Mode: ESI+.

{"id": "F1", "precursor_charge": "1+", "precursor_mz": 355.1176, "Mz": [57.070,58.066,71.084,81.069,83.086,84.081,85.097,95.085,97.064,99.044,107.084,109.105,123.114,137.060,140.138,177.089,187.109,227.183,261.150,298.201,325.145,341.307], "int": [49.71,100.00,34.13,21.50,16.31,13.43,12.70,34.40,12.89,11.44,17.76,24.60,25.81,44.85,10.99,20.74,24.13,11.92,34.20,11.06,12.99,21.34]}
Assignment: By mass alone: 137.060 C8H9O2+, 99.044 C5H7O2+, 95.085 C7H11+, 84.081 C5H10N+, 83.086 C6H11+, 81.069 C6H9+, 57.070 C4H9+. No formula scored well. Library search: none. RT 0.9 min.

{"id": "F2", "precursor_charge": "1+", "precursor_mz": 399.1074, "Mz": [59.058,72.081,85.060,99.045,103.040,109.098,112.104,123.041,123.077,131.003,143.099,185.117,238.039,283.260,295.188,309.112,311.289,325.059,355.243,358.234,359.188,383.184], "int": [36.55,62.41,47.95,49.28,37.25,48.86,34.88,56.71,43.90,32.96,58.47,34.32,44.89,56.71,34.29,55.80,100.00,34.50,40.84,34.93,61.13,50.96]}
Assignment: By mass alone: 99.045 C5H7O2+, 72.081 C4H10N+. No formula scored well. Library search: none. RT 0.8 min.

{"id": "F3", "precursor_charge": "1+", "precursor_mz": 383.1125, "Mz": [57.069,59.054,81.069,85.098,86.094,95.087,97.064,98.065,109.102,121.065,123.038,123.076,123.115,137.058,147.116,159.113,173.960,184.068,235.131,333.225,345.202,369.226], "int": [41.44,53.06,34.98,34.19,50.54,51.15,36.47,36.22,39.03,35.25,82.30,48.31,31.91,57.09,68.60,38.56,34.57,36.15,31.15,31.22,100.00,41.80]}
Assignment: By mass alone: 147.116 C11H15+, 121.065 C8H9O+, 57.069 C4H9+. No formula scored well. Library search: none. RT 0.8 min.

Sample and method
Sample origin: Homo sapiens
Acquired on: 6520 Quadrupole Time-of-Flight LC/MS
Preparation in this study: Curcumin incubated with human liver microsomes in vitro; analysed by LC-QTOF MS on an Agilent 6520.
Study design: In vitro metabolism of curcumin by human liver microsomes, analysed by LC-MS to detect curcumin metabolites.
Setting: in vitro incubation
Material: human liver microsomes
Treatment: curcumin
Title: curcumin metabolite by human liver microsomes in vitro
